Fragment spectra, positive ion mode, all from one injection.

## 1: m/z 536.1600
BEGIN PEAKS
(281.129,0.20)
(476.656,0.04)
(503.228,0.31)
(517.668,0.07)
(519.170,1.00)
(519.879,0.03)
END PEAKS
Likely siloxane background ion. A better scan would help confirm this. Retention time: 89.1 min.

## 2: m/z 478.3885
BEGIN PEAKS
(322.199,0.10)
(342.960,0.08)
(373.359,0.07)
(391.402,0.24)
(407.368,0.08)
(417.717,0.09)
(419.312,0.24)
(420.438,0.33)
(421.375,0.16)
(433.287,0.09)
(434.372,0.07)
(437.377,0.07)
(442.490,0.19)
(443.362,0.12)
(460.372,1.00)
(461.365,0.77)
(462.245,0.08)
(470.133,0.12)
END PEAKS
Best ion formula, uncertain: C29H52NO4+. Retention time: 88.4 min.

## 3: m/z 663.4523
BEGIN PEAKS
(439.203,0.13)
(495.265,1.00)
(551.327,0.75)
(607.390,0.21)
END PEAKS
Likely Tris(2,4-di-tert-butylphenyl)phosphate, CC(C)(C)c1ccc(OP(=O)(Oc2ccc(C(C)(C)C)cc2C(C)(C)C)Oc2ccc(C(C)(C)C)cc2C(C)(C)C)c(C(C)(C)C)c1 (C42H63O4P, [M+H]+). Retention time: 87.4 min.
Structure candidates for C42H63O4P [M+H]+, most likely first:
80% Tris(2,4-di-tert-butylphenyl)phosphate, CC(C)(C)c1ccc(OP(=O)(Oc2ccc(C(C)(C)C)cc2C(C)(C)C)Oc2ccc(C(C)(C)C)cc2C(C)(C)C)c(C(C)(C)C)c1
4% tris(3,5-ditert-butylphenyl) phosphate, CC(C)(C)c1cc(OP(=O)(Oc2cc(C(C)(C)C)cc(C(C)(C)C)c2)Oc2cc(C(C)(C)C)cc(C(C)(C)C)c2)cc(C(C)(C)C)c1
16% not listed
Peaks:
m/z 439.203 C26H32O4P+
m/z 495.265 C30H40O4P+
m/z 551.327 C34H48O4P+
m/z 607.390 C38H56O4P+ (C4H8 lost)

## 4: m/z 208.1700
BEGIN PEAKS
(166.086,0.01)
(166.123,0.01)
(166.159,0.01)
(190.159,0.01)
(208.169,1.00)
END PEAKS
Best ion formula, uncertain: C13H22NO+. May be an in-source fragment. Retention time: 88.8 min.
Peaks:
m/z 166.123 C10H16NO+ (C3H6 lost)
m/z 166.159 C11H20N+ (C2H2O lost)
m/z 190.159 C13H20N+ (H2O lost)
m/z 208.169 C13H22NO+ precursor

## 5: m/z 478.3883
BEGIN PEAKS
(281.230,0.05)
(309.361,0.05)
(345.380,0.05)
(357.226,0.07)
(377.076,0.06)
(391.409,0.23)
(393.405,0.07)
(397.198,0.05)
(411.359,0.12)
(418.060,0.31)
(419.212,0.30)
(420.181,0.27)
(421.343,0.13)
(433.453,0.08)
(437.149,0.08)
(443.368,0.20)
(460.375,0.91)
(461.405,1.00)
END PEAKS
Best ion formula, uncertain: C29H52NO4+. Retention time: 89.4 min.

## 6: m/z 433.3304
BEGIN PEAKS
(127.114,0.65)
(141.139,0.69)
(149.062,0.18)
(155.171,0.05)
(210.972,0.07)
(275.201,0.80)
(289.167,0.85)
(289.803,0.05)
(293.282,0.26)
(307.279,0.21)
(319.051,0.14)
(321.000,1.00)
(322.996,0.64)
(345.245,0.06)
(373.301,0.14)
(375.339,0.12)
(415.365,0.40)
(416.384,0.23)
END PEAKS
Best ion formula, uncertain: C27H45O4+. Much of the strong signal is not assigned to this ion. Retention time: 88.5 min.

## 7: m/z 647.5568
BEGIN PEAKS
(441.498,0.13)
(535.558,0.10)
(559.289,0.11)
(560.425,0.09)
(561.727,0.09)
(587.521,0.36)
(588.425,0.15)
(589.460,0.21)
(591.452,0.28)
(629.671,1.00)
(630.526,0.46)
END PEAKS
Best ion formula, uncertain: C39H76NaO5+. Another ion of the same compound would help confirm this. Retention time: 90.1 min.

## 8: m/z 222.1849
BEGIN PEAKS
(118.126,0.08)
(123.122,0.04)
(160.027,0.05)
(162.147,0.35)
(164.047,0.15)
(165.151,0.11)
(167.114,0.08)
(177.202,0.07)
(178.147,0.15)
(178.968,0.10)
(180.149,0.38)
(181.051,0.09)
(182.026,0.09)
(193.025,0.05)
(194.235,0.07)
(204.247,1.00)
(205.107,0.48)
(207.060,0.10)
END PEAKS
Best ion formula, uncertain: C14H24NO+. Much of the strong signal is not assigned to this ion. Retention time: 89.2 min.

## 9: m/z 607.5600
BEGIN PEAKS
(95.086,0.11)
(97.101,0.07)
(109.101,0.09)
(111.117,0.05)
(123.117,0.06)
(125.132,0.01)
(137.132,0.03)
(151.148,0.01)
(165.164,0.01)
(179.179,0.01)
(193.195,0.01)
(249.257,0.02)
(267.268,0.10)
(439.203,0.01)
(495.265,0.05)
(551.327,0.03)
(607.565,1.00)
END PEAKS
Small ions: 165.164 C12H21+, 151.148 C11H19+, 137.132 C10H17+, 125.132 C9H17+, 123.117 C9H15+, 111.117 C8H15+, 109.101 C8H13+, 97.101 C7H13+, 95.086 C7H11+. Candidate ion formulas, none certain: C39H75O4+ (score 0.29, explains 85%). Retention time: 87.2 min.

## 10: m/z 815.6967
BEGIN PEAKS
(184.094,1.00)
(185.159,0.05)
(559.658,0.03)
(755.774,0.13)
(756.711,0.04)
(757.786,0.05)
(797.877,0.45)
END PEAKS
Best ion formula, uncertain: C47H96N2O6P+. Retention time: 89.3 min.

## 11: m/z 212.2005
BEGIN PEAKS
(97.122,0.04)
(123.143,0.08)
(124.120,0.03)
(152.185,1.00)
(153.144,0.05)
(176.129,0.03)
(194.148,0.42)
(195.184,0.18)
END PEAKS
Best ion formula, uncertain: C13H26NO+. Much of the strong signal is not assigned to this ion. Retention time: 88.7 min.

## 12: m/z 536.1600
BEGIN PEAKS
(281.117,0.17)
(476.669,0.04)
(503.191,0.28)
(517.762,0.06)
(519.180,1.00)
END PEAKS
Likely siloxane background ion. A better scan would help confirm this. Retention time: 86.4 min.

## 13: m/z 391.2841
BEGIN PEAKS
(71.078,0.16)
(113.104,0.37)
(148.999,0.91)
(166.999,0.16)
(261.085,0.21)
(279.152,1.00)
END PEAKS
Best ion formula, uncertain: C24H39O4+. A better scan would help confirm this. Much of the strong signal is not assigned to this ion. Retention time: 88.4 min.

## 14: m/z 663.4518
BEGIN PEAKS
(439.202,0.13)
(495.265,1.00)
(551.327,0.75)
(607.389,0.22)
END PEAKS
Likely Tris(2,4-di-tert-butylphenyl)phosphate, CC(C)(C)c1ccc(OP(=O)(Oc2ccc(C(C)(C)C)cc2C(C)(C)C)Oc2ccc(C(C)(C)C)cc2C(C)(C)C)c(C(C)(C)C)c1 (C42H63O4P, [M+H]+). Likely class: Organic phosphoric acids and derivatives. Retention time: 89.5 min.
Structure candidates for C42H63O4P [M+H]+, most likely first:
80% Tris(2,4-di-tert-butylphenyl)phosphate, CC(C)(C)c1ccc(OP(=O)(Oc2ccc(C(C)(C)C)cc2C(C)(C)C)Oc2ccc(C(C)(C)C)cc2C(C)(C)C)c(C(C)(C)C)c1
4% tris(3,5-ditert-butylphenyl) phosphate, CC(C)(C)c1cc(OP(=O)(Oc2cc(C(C)(C)C)cc(C(C)(C)C)c2)Oc2cc(C(C)(C)C)cc(C(C)(C)C)c2)cc(C(C)(C)C)c1
16% not listed
Peaks:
m/z 439.202 C26H32O4P+
m/z 495.265 C30H40O4P+
m/z 551.327 C34H48O4P+
m/z 607.389 C38H56O4P+ (C4H8 lost)

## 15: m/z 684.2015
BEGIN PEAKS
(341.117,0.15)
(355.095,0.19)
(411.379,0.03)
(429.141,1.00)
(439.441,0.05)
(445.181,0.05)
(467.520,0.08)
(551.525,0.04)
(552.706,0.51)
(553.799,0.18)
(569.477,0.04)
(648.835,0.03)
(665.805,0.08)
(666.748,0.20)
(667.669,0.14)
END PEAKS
Likely siloxane background ion. A better scan would help confirm this. Retention time: 88.9 min.

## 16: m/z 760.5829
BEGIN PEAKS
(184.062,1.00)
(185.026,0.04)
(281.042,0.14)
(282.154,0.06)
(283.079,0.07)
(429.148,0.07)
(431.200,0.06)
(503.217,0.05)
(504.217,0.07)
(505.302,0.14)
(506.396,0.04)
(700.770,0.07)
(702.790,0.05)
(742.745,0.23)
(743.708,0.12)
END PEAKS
Best ion formula, uncertain: C42H83NO8P+. Retention time: 89.7 min.

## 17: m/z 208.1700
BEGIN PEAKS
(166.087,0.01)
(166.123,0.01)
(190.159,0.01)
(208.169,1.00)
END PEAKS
Best ion formula, uncertain: C13H22NO+. May be an in-source fragment. Retention time: 89.8 min.
Peaks:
m/z 166.123 C10H16NO+ (C3H6 lost)
m/z 190.159 C13H20N+ (H2O lost)
m/z 208.169 C13H22NO+ precursor

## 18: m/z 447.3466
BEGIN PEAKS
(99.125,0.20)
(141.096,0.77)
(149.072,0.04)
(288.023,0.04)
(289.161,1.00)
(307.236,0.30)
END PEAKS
Best ion formula, uncertain: C28H47O4+. Much of the strong signal is not assigned to this ion. Retention time: 88.9 min.

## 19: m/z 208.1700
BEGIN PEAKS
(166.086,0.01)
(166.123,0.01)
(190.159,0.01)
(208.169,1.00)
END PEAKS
Best ion formula, uncertain: C13H22NO+. May be an in-source fragment. Retention time: 86.8 min.
Peaks:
m/z 166.123 C10H16NO+ (C3H6 lost)
m/z 190.159 C13H20N+ (H2O lost)
m/z 208.169 C13H22NO+ precursor

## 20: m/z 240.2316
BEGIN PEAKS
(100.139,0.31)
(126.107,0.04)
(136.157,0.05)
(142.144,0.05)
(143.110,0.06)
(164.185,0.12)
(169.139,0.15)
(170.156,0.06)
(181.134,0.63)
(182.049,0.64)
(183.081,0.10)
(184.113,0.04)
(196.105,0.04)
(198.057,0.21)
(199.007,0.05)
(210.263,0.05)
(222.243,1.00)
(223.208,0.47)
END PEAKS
Best ion formula, uncertain: C15H30NO+. Much of the strong signal is not assigned to this ion. Retention time: 87.8 min.

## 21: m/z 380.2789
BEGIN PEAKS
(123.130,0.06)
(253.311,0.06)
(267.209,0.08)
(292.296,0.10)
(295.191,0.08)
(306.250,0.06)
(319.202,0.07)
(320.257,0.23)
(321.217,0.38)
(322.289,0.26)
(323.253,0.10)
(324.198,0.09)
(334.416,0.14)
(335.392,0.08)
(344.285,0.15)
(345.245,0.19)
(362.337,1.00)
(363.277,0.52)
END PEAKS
Best ion formula, uncertain: C22H38NO4+. Retention time: 86.6 min.

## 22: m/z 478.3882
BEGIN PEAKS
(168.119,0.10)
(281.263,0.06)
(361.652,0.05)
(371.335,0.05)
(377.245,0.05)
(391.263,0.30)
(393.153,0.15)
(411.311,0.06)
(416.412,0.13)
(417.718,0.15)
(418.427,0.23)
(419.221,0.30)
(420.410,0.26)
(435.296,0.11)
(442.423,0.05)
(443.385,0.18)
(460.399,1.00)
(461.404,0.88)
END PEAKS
Best ion formula, uncertain: C29H52NO4+. Much of the strong signal is not assigned to this ion. Retention time: 87.4 min.

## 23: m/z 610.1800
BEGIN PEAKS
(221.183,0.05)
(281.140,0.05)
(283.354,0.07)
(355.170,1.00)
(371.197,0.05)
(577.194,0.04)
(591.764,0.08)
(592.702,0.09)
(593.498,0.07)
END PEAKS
Likely siloxane background ion. A better scan would help confirm this. Retention time: 90.1 min.

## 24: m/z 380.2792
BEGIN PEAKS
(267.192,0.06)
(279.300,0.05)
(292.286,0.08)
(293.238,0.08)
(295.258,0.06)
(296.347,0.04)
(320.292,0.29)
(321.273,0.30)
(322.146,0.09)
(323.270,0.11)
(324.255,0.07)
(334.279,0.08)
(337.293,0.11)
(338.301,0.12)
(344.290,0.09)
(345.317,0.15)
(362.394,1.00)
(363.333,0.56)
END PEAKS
Best ion formula, uncertain: C22H38NO4+. Much of the strong signal is not assigned to this ion. Retention time: 88.6 min.

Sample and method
Sample origin: Mus musculus; MERS coronavirus
Acquired on: LTQ Orbitrap Velos
Preparation in this study: MPLEx chloroform/methanol extraction of lung homogenate; lipid (organic) phase analysed by LC-MS/MS on an LTQ Orbitrap Velos, positive mode, HSS T3 column.
Material: lung
Strain: C57BL/6J-hDPP4
Time: day 4
Dose: 5x10^6 pfu
Method: lipidomics LC-MS/MS positive mode, LTQ Orbitrap Velos, HSS T3
Treatment: icMERS-CoV MA1 infection, 5x10^6 pfu
Title: Mouse lung lipidome response to an icMERS coronavirus MM001
